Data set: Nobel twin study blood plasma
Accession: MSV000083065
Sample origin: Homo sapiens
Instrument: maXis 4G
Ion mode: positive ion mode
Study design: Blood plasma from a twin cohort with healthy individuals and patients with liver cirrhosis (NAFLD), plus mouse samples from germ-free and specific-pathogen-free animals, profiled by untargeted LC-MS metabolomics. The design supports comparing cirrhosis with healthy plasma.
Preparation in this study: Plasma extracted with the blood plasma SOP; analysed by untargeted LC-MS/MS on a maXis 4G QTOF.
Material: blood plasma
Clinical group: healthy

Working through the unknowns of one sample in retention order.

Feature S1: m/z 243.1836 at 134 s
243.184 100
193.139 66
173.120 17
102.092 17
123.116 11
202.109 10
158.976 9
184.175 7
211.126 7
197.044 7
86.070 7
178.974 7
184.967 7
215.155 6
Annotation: By mass alone: 123.116 C9H15+. No confident formula. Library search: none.

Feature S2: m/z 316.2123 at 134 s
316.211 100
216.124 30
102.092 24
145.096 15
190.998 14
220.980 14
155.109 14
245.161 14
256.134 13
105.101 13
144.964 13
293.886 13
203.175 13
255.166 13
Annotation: Best ion formula, uncertain: C16H30NO5+. This scan alone may not settle the call. Much of the strong signal is not assigned to this ion.

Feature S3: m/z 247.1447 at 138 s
188.070 100 C11H10NO2+ loss of C3H9N
146.060 40 C9H8NO+
247.147 29 C14H19N2O2+ (precursor)
189.075 21
118.065 13 C8H8N+
144.081 10 C10H10N+
143.074 8
170.060 6 C11H8NO+ loss of C3H11NO
147.059 6
115.053 4
Annotation: Composition C14H19N2O2+; not identified further. This scan alone may not settle the call.

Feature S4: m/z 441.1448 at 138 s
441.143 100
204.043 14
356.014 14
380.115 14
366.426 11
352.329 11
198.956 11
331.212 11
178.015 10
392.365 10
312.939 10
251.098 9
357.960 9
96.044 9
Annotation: By mass alone: 96.044 C5H6NO+. No confident formula. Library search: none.

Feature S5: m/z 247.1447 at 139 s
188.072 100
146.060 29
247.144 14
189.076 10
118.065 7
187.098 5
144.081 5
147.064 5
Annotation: Composition C14H19N2O2+; not identified further. This scan alone may not settle the call.

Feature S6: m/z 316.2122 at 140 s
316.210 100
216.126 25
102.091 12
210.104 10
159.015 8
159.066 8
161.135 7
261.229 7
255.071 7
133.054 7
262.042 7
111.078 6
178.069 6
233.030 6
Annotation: Composition C16H30NO5+; not identified further. This scan alone may not settle the call.

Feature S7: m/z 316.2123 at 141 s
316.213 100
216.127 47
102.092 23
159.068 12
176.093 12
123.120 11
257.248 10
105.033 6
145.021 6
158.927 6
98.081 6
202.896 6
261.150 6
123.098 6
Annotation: Best ion formula, uncertain: C16H30NO5+. This scan alone may not settle the call.

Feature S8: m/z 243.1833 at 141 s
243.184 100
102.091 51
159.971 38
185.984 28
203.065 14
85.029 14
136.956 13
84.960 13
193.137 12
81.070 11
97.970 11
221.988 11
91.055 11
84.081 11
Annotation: By mass alone: 102.091 C5H12NO+, 84.081 C5H10N+, 81.070 C6H9+. No confident formula. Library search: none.

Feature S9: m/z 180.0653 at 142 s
105.033 100 C7H5O+ loss of C2H5NO2
106.035 13
77.038 10 C6H5+
109.007 10
139.926 9
164.095 8
116.004 8
105.973 8
157.971 7
137.984 7
95.974 6
163.032 6
123.033 6
138.065 5
Annotation: Composition C9H10NO3+; not identified further. This scan alone may not settle the call.

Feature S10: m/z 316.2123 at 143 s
316.212 100 C16H30NO5+ (precursor)
216.123 49 C10H18NO4+
102.090 14
159.064 13
123.116 11 C9H15+
176.092 8 C7H14NO4+
115.041 6 C8H5N+•
99.040 4
260.147 4
171.097 4
298.206 3
210.086 3
135.117 3 C10H15+
119.077 3
Annotation: Best ion formula, uncertain: C16H30NO5+.
Candidates for C16H29NO5 [M+H]+, with the chance of each: COC(=O)CCC(=O)OCCN1C(C)(C)CC(O)CC1(C)C, p=39%; C=C(CC(=O)OC)OOCCN1C(C)(C)CC(O)CC1(C)C, p=6%; none of these, p=55%

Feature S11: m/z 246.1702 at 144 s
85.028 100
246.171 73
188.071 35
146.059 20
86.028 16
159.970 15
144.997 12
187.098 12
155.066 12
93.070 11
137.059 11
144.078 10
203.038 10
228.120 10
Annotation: Composition C12H24NO4+; not identified further.

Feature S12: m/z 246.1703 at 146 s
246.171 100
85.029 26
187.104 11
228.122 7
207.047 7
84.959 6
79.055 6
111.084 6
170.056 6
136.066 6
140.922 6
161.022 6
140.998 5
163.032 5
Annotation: Best ion formula, uncertain: C12H24NO4+. This scan alone may not settle the call.

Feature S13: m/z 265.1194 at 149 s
130.049 100 C5H8NO3+
129.066 26 C5H9N2O2+
136.077 25
84.044 20 C4H6NO+
91.054 20 C7H7+
102.091 18 C5H12NO+
118.084 16
147.074 15
116.074 12
265.122 11
146.984 10
172.991 9
169.995 9
220.095 9
Annotation: Tentatively Phenylacetylglutamine, NC(=O)CCC(NC(=O)Cc1ccccc1)C(=O)O (C13H16N2O4, [M+H]+). This scan alone may not settle the call.
Candidates for C13H16N2O4 [M+H]+, with the chance of each: Phenylacetylglutamine, NC(=O)CCC(NC(=O)Cc1ccccc1)C(=O)O, p=52%; none of these, p=48%

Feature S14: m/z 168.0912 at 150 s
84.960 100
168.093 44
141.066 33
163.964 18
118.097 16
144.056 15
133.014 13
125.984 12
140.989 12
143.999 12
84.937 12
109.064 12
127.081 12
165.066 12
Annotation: By mass alone: 141.066 C6H9N2O2+. No confident formula. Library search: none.

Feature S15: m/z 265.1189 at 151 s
130.050 100 C5H8NO3+
147.079 23
129.064 21
91.053 14 C7H7+
84.044 12 C4H6NO+
265.116 11 C13H17N2O4+ (precursor)
248.091 10 C13H14NO4+ loss of NH3
83.059 5
136.074 5
131.055 5
118.087 4 C5H12NO2+
219.113 4 C12H15N2O2+ loss of CH2O2
224.074 4
Annotation: Tentatively Phenylacetylglutamine, NC(=O)CCC(NC(=O)Cc1ccccc1)C(=O)O (C13H16N2O4, [M+H]+). Class: Carboxylic acids and derivatives. This scan alone may not settle the call.
Candidates for C13H16N2O4 [M+H]+, with the chance of each: Phenylacetylglutamine, NC(=O)CCC(NC(=O)Cc1ccccc1)C(=O)O, p=52%; none of these, p=48%

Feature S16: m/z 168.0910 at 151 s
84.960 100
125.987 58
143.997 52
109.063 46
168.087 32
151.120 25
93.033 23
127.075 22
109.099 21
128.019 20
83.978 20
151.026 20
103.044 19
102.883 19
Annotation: By mass alone: 127.075 C7H11O2+. No confident formula. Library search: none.

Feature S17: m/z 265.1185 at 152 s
130.050 100 C5H8NO3+
129.068 25
248.089 18
265.118 18 C13H17N2O4+ (precursor)
118.086 16 C5H12NO2+
136.077 12
86.098 9
145.057 9
166.091 9
158.995 9
174.991 9
81.033 8 C5H5O+
95.086 8 C7H11+
163.021 8
Annotation: Tentatively Phenylacetylglutamine, NC(=O)CCC(NC(=O)Cc1ccccc1)C(=O)O (C13H16N2O4, [M+H]+). Class: Carboxylic acids and derivatives.
Candidates for C13H16N2O4 [M+H]+, with the chance of each: Phenylacetylglutamine, NC(=O)CCC(NC(=O)Cc1ccccc1)C(=O)O, p=56%; none of these, p=44%

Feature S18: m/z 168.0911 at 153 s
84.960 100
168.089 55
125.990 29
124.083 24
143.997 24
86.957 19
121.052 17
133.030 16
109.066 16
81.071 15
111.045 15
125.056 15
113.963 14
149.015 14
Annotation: By mass alone: 111.045 C6H7O2+. No confident formula. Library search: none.

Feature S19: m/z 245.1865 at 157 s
86.097 100 C5H12N+
245.187 51 C12H25N2O3+ (precursor)
132.099 7
128.070 6 C6H10NO2+
210.147 5
234.966 4
Annotation: C12H25N2O3+; most likely C12H24N2O3 as [M+H]+. No structure assigned. This scan alone may not settle the call.
Candidates for C12H24N2O3 [M+H]+, with the chance of each: Leucylleucine, CC(C)CC(N)C(=O)NC(CC(C)C)C(=O)O, p=14%; H-Leu-Ile-OH, CCC(C)C(NC(=O)C(N)CC(C)C)C(=O)O, p=5%; 4-methyl-2-(pentylcarbamoylamino)pentanoic acid, CCCCCNC(=O)NC(CC(C)C)C(=O)O, p=3%; none of these, p=78%

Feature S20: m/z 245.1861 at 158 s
86.096 100 C5H12N+
245.187 15 C12H25N2O3+ (precursor)
87.100 12
132.101 8 C6H14NO2+
Annotation: C12H25N2O3+; most likely C12H24N2O3 as [M+H]+. No structure assigned. Class: Carboxylic acids and derivatives. This scan alone may not settle the call.
Candidates for C12H24N2O3 [M+H]+, with the chance of each: Leucylleucine, CC(C)CC(N)C(=O)NC(CC(C)C)C(=O)O, p=14%; H-Leu-Ile-OH, CCC(C)C(NC(=O)C(N)CC(C)C)C(=O)O, p=5%; 4-methyl-2-(pentylcarbamoylamino)pentanoic acid, CCCCCNC(=O)NC(CC(C)C)C(=O)O, p=3%; none of these, p=78%

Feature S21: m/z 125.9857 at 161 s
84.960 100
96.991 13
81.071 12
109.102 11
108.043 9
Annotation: Reads as inorganic or metal-containing ion. This scan alone may not settle the call.

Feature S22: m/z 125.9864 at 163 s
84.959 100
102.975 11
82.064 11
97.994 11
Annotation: Reads as inorganic or metal-containing ion.

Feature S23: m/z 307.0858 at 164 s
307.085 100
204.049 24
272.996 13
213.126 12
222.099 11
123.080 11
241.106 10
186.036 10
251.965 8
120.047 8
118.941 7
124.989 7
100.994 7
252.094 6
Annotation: Best ion formula, uncertain: C13H15N4O3S+.

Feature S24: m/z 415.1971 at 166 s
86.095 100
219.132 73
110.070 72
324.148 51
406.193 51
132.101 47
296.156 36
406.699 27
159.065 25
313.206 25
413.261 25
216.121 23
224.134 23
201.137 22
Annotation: By mass alone: 159.065 C7H11O4+. No confident formula. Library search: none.

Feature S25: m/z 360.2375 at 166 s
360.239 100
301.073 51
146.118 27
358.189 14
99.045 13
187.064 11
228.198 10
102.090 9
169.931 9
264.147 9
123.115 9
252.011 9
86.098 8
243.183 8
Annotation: By mass alone: 146.118 C7H16NO2+. No confident formula. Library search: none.

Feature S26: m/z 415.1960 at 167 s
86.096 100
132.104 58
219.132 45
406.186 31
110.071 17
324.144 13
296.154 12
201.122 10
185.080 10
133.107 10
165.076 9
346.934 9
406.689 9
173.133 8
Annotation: By mass alone: 173.133 C13H17+, 165.076 C6H13O5+, 110.071 C5H8N3+, 86.096 C5H12N+. No confident formula. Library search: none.

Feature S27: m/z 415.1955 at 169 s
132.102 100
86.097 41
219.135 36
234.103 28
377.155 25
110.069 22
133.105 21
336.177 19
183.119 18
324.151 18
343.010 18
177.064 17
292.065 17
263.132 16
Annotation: By mass alone: 132.102 C6H14NO2+, 86.097 C5H12N+. No confident formula. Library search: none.

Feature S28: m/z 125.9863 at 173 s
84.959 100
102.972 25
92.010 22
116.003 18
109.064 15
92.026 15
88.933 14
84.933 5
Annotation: Reads as calcium adduct ion (CaC3H4NO2+).

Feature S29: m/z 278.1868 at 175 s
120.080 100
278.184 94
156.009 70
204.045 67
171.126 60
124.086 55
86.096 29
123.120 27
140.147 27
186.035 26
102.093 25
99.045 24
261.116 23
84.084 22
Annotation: By mass alone: 124.086 C6H10N3+, 120.080 C8H10N+, 86.096 C5H12N+. No confident formula. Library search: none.
